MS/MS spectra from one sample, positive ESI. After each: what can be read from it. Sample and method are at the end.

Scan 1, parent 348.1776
173.1288 100 C8H17N2O2+
86.0970 58 C5H12N+
130.0502 13 C5H8NO3+
148.0599 12
128.1078 10 C7H14NO+
183.1140 10 C9H15N2O2+
174.1320 9
136.0691 9
203.1052 9 C8H15N2O4+
84.0438 8
120.0818 7
102.0567 6
129.1059 6
140.0715 6 C7H10NO2+
ID: Ion C14H26N3O7+, likely [M+H]+ of C14H25N3O7; structure open. Elutes at 84 s.
Possible structures for C14H25N3O7 [M+H]+ (probability): 0.17 Leu-Ser-Glu, CC(C)CC(N)C(=O)NC(CO)C(=O)NC(CCC(=O)O)C(=O)O; 0.83 none of these

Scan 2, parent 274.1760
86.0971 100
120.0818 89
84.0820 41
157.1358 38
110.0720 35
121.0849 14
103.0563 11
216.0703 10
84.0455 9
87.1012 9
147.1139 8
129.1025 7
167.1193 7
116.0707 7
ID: Fragments with one fitting formula: 167.1193 C9H15N2O+, 116.0707 C5H10NO2+, 86.0971 C5H12N+, 84.0820 C5H10N+, 84.0455 C4H6NO+. Possible markers: 86.0971 (leucine or isoleucine immonium), 84.0820 (lysine or pipecolate immonium). Candidate ion formulas, none certain: C12H24N3O4+ (score 0.27, explains 71%). Elutes at 88 s.

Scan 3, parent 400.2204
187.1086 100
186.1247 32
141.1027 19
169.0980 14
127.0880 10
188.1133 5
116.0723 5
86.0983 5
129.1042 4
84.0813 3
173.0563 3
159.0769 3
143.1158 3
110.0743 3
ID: Fragments with one fitting formula: 127.0880 C6H11N2O+, 116.0723 C5H10NO2+. Elutes at 92 s.

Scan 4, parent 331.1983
86.0972 100 C5H12N+
157.1345 69 C8H17N2O+
197.1299 45 C10H17N2O2+
196.1451 44 C10H18N3O+
84.0452 41 C4H6NO+
200.1034 33 C8H14N3O3+
129.1026 21
110.0719 21 C5H8N3+
187.1443 18 C9H19N2O2+
215.1400 17 C10H19N2O3+
201.0880 17 C8H13N2O4+
102.0562 12 C4H8NO2+
141.0650 12
129.0670 12 C5H9N2O2+
ID: Ion C14H27N4O5+, likely [M+H]+ of C14H26N4O5; structure open. Elutes at 94 s.
Possible structures for C14H26N4O5 [M+H]+ (probability): 0.14 Gln-Leu-Ala, CC(C)CC(NC(=O)C(N)CCC(N)=O)C(=O)NC(C)C(=O)O; 0.04 Gln-Ile-Ala, CCC(C)C(NC(=O)C(N)CCC(N)=O)C(=O)NC(C)C(=O)O; 0.82 none of these

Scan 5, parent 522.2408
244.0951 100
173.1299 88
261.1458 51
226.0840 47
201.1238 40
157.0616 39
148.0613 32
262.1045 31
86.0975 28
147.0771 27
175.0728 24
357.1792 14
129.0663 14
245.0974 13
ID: Fragments with one fitting formula: 157.0616 C6H9N2O3+, 147.0771 C5H11N2O3+, 129.0663 C5H9N2O2+, 86.0975 C5H12N+. Possible markers: 86.0975 (leucine or isoleucine immonium). Elutes at 100 s.

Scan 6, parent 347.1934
201.1239 100 C9H17N2O3+
86.0977 60 C5H12N+
131.0828 26 C5H11N2O2+
156.1031 23 C8H14NO2+
202.1264 14
110.0724 12 C5H8N3+
173.1286 11 C8H17N2O2+
184.0984 11 C9H14NO3+
129.1033 10
159.0784 9 C6H11N2O3+
130.0499 8 C5H8NO3+
157.1346 8 C8H17N2O+
189.1240 8 C8H17N2O3+
102.0559 8 C4H8NO2+
ID: Ion C14H27N4O6+, likely [M+H]+ of C14H26N4O6; structure open. Elutes at 104 s.

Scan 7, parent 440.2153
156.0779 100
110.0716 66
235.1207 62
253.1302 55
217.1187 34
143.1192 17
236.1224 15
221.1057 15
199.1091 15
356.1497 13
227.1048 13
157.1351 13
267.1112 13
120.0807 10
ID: Fragments with one fitting formula: 157.1351 C8H17N2O+, 143.1192 C7H15N2O+, 110.0716 C5H8N3+. Possible markers: 110.0716 (histidine immonium). Elutes at 107 s.

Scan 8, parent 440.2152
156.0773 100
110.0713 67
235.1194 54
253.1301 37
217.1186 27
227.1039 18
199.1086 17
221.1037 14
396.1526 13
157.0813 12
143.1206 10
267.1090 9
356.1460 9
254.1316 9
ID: Fragments with one fitting formula: 156.0773 C6H10N3O2+, 110.0713 C5H8N3+. Possible markers: 110.0713 (histidine immonium). Elutes at 108 s.

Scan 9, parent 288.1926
110.0726 100 C5H8N3+
155.0933 42
86.0971 18 C5H12N+
84.0815 16 C5H10N+
249.0999 15
133.0326 14
221.1071 11
266.1281 11
84.0450 10 C4H6NO+
260.1139 9
104.0540 9
120.0810 8
138.0661 8 C6H8N3O+
176.0822 7
ID: Tentative composition C13H26N3O4+. This scan alone may not settle the call. Elutes at 109 s.

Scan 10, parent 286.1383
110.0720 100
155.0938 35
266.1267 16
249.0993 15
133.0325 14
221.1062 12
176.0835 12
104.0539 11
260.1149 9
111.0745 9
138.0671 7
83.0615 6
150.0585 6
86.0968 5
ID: Fragments with one fitting formula: 86.0968 C5H12N+, 83.0615 C4H7N2+. Elutes at 114 s.

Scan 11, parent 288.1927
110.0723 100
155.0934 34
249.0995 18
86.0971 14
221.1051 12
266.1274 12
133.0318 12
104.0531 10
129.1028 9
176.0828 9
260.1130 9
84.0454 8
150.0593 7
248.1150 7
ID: Fragments with one fitting formula: 86.0971 C5H12N+, 84.0454 C4H6NO+. Elutes at 119 s.

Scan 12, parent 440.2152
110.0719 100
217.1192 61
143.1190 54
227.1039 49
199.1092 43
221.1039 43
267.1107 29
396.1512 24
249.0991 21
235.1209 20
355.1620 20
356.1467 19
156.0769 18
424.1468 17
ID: No confident match or formula. Elutes at 123 s.

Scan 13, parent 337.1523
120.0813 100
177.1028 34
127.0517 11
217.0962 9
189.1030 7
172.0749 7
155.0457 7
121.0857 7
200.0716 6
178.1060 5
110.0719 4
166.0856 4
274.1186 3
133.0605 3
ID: Fragments with one fitting formula: 155.0457 C6H7N2O3+. Elutes at 129 s.

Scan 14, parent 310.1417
120.0808 100
207.1136 57 C11H15N2O2+
162.0921 18 C10H12NO+
144.0816 13 C10H10N+
121.0848 10
136.0745 9
110.0710 9 C5H8N3+
129.1020 9
103.0555 6 C8H7+
84.0819 5 C5H10N+
87.0567 5 C3H7N2O+
208.1149 4
223.1053 4
134.0996 4
ID: Likely Ser-Phe-Gly, NC(CO)C(=O)NC(Cc1ccccc1)C(=O)NCC(=O)O or a close isomer (C14H19N3O5, [M+H]+). Class: Polypeptides. Elutes at 132 s.
Possible structures for C14H19N3O5 [M+H]+ (probability): 0.75 Ser-Phe-Gly, NC(CO)C(=O)NC(Cc1ccccc1)C(=O)NCC(=O)O; 0.25 none of these

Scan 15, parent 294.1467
120.0820 100
191.1177 14
121.0848 11
84.0460 11
110.0712 11 C5H8N3+
166.0863 10 C9H12NO2+
136.0618 9 C4H10NO4+
129.1014 8
84.0815 5 C5H10N+
186.0943 5
276.1362 5 C14H18N3O3+ loss of H2O
231.1142 4 C13H15N2O2+ loss of CH5NO2
130.0869 4 C6H12NO2+
104.0547 4
ID: Likely Gln-Phe, NC(=O)CCC(N)C(=O)NC(Cc1ccccc1)C(=O)O or a close isomer (C14H19N3O4, [M+H]+). Elutes at 143 s.
Possible structures for C14H19N3O4 [M+H]+ (probability): 0.72 Gln-Phe, NC(=O)CCC(N)C(=O)NC(Cc1ccccc1)C(=O)O; 0.28 none of these

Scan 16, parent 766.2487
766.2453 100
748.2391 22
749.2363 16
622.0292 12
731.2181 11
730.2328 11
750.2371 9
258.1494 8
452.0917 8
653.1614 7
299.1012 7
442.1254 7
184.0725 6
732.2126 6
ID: Neutral losses: H2O to 748.2391, H2O + NH3 to 731.2181, 2 H2O to 730.2328. Elutes at 170 s.

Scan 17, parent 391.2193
130.0871 100 C6H12NO2+
175.1080 43 C7H15N2O3+
143.1175 41
132.1016 28
159.0775 27 C6H11N2O3+
189.1235 24 C8H17N2O3+
136.0752 23 C6H8N4+•
86.0972 21 C5H12N+
157.0974 20 C7H13N2O2+
203.1030 19 C8H15N2O4+
112.0771 16 C6H10NO+
185.0966 14 C13H13O+
129.1028 13
84.0461 12
ID: Tentative composition C16H31N4O7+. Elutes at 172 s.
Possible structures for C16H30N4O7 [M+H]+ (probability): 0.08 CC(C)CC(NC(=O)CNC(=O)C(NC(=O)C(N)C(C)O)C(C)O)C(=O)O (in silico); 0.05 CCC(C)C(NC(=O)CNC(=O)C(NC(=O)C(N)C(C)O)C(C)O)C(=O)O (in silico); 0.87 none of these

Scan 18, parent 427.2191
215.1397 100 C10H19N2O3+
185.0935 40 C8H13N2O3+
213.0881 22 C9H13N2O4+
120.0810 22
129.1024 14
169.1364 11
216.1443 11
121.0854 11
136.0618 10 C4H10NO4+
84.0819 7 C5H10N+
152.0559 7 C4H10NO5+
141.1022 7 C7H13N2O+
167.0854 7
330.1654 7
ID: Ion C19H31N4O7+, likely [M+H]+ of C19H30N4O7; structure open. Elutes at 173 s.
Possible structures for C19H30N4O7 [M+H]+ (probability): 0.18 CC(C)C(NC(=O)C1CCCN1C(=O)C(CC(=O)O)NC(=O)C1CCCN1)C(=O)O (in silico); 0.82 none of these

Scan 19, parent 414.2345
215.1402 100 C10H19N2O3+
129.0663 18 C5H9N2O2+
216.1423 13
129.1027 10
136.0645 8
203.1047 8 C8H15N2O4+
169.1347 8 C9H17N2O+
155.0816 7 C7H11N2O2+
228.1354 6 C10H18N3O3+
84.0810 6 C5H10N+
112.0499 6
116.0713 6 C5H10NO2+
167.1211 5
187.1049 5
ID: Ion C18H32N5O6+, likely [M+H]+ of C18H31N5O6; structure open. Elutes at 173 s.
Possible structures for C18H31N5O6 [M+H]+ (probability): 0.08 CC(NC(=O)C(N)CCC(N)=O)C(=O)N1CCCC1C(=O)NC(C(=O)O)C(C)C (in silico); 0.06 CC(N)C(=O)NC(CCC(N)=O)C(=O)N1CCCC1C(=O)NC(C(=O)O)C(C)C (in silico); 0.86 none of these

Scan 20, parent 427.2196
215.1400 100 C10H19N2O3+
185.0931 28 C8H13N2O3+
120.0805 27
129.1031 16
213.0887 16 C9H13N2O4+
216.1434 12
136.0630 12 C7H8N2O+•
152.0572 7 C4H10NO5+
110.0716 7 C5H8N3+
261.1527 6
130.0509 6 C5H8NO3+
295.1303 5 C14H19N2O5+
169.1358 5
249.1265 5 C13H17N2O3+
ID: Ion C19H31N4O7+, likely [M+H]+ of C19H30N4O7; structure open. Elutes at 174 s.
Possible structures for C19H30N4O7 [M+H]+ (probability): 0.18 CC(C)C(NC(=O)C1CCCN1C(=O)C(CC(=O)O)NC(=O)C1CCCN1)C(=O)O (in silico); 0.82 none of these

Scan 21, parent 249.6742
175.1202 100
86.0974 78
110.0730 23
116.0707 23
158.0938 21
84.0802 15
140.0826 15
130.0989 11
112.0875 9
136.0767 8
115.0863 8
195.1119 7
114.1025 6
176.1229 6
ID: No annotation. Elutes at 176 s.

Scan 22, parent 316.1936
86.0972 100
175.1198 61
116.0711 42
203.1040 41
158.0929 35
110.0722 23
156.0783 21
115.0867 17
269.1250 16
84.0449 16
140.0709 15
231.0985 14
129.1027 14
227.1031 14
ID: Fragments with one fitting formula: 116.0711 C5H10NO2+, 115.0867 C5H11N2O+, 86.0972 C5H12N+, 84.0449 C4H6NO+. Possible markers: 86.0972 (leucine or isoleucine immonium), 84.0449 (glutamate or glutamine fragment). Elutes at 179 s.

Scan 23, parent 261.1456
84.0449 100 C4H6NO+
86.0974 88 C5H12N+
120.0810 34
142.0504 33 C6H8NO3+
198.1129 26 C10H16NO3+ loss of CH5NO2
84.0810 18 C5H10N+
130.0511 18 C5H8NO3+
244.1197 18 C11H18NO5+ loss of NH3
132.1035 17 C6H14NO2+
152.1081 17 C9H14NO+
110.0722 10
143.1178 10 C7H15N2O+
129.1024 9
169.0865 8 C9H13O3+ loss of C2H8N2O2
ID: Likely gamma-Glutamylleucine, CC(C)CC(NC(=O)CCC(N)C(=O)O)C(=O)O or a close isomer (C11H20N2O5, [M+H]+). Elutes at 179 s.
Possible structures for C11H20N2O5 [M+H]+ (probability): 0.46 gamma-Glutamylleucine, CC(C)CC(NC(=O)CCC(N)C(=O)O)C(=O)O; 0.05 gamma-Glu-Ile, CCC(C)C(NC(=O)CCC(N)C(=O)O)C(=O)O; 0.04 CC(C)CC(NC(CCC(N)=O)C(=O)O)C(=O)O; 0.03 Glu-Leu, CC(C)CC(NC(=O)C(N)CCC(=O)O)C(=O)O; 0.42 none of these

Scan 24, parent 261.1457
84.0447 100 C4H6NO+
120.0814 93
86.0969 63 C5H12N+
84.0809 43 C5H10N+
110.0720 31
142.0502 27 C6H8NO3+
130.0870 22 C6H12NO2+
198.1127 21 C10H16NO3+ loss of CH5NO2
129.1017 20
130.0527 18 C8H6N2+•
147.1147 16 C6H15N2O2+
136.0770 14 C8H10NO+
169.0856 13
114.0545 12
ID: Tentatively gamma-Glutamylleucine, CC(C)CC(NC(=O)CCC(N)C(=O)O)C(=O)O or a related isomer (C11H20N2O5, [M+H]+). Elutes at 180 s.
Possible structures for C11H20N2O5 [M+H]+ (probability): 0.18 gamma-Glutamylleucine, CC(C)CC(NC(=O)CCC(N)C(=O)O)C(=O)O; 0.15 CC(C)CC(NC(CCC(N)=O)C(=O)O)C(=O)O; 0.04 gamma-Glu-Ile, CCC(C)C(NC(=O)CCC(N)C(=O)O)C(=O)O; 0.63 none of these

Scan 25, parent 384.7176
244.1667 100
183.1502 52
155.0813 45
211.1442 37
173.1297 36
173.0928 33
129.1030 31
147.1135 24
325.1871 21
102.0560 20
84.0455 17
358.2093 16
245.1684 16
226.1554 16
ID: Fragments with one fitting formula: 173.0928 C7H13N2O3+, 147.1135 C6H15N2O2+, 102.0560 C4H8NO2+, 84.0455 C4H6NO+. Possible markers: 84.0455 (glutamate or glutamine fragment). Elutes at 182 s.

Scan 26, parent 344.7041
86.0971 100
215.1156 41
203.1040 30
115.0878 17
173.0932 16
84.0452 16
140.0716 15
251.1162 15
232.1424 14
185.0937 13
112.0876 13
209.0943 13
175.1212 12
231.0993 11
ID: Fragments with one fitting formula: 115.0878 C5H11N2O+, 86.0971 C5H12N+, 84.0452 C4H6NO+. Possible markers: 86.0971 (leucine or isoleucine immonium), 84.0452 (glutamate or glutamine fragment). Elutes at 184 s.

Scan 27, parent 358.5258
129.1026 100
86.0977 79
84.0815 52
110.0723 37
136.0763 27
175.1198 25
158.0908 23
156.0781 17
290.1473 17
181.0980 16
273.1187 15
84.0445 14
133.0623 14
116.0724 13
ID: Fragments with one fitting formula: 116.0724 C5H10NO2+, 86.0977 C5H12N+, 84.0815 C5H10N+, 84.0445 C4H6NO+. Possible markers: 86.0977 (leucine or isoleucine immonium), 84.0815 (lysine or pipecolate immonium). Elutes at 184 s.

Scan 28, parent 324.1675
110.0718 100 C5H8N3+
227.1139 24 C9H15N4O3+ loss of C5H7NO
129.1024 22
120.0812 21
136.0777 18
162.1041 16 C9H12N3+
84.0821 16 C5H10N+
86.0975 15 C5H12N+
84.0450 12 C4H6NO+
235.1195 12 C11H15N4O2+ loss of C3H7NO2
207.1211 11
166.0617 9 C7H8N3O2+
181.1056 9
175.1187 9
ID: Likely CC(NC(=O)C(Cc1cnc[nH]1)NC(=O)C1CCCN1)C(=O)O or a close isomer (C14H21N5O4, [M+H]+). Elutes at 190 s.
Possible structures for C14H21N5O4 [M+H]+ (probability): 0.70 CC(NC(=O)C(Cc1cnc[nH]1)NC(=O)C1CCCN1)C(=O)O; 0.30 none of these

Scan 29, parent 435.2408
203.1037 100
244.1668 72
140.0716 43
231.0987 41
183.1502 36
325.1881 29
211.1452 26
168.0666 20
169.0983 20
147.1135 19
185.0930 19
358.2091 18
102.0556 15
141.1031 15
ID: Likely magnesium adduct ion: MgC15H38N3O8Na+. Elutes at 194 s.

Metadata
Sample origin: Kyphosus
Instrument: maXis
Preparation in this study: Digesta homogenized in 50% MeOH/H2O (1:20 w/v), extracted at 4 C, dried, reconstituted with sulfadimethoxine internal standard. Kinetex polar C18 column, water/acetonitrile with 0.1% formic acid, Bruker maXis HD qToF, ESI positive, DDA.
Method: polar C18, ESI positive, DDA, maXis HD
Material: gut digesta
Extract: 50% MeOH/H2O
Gut section: pyloric caeca
Dataset: Fishgut Samples from Kona June 2019
MassIVE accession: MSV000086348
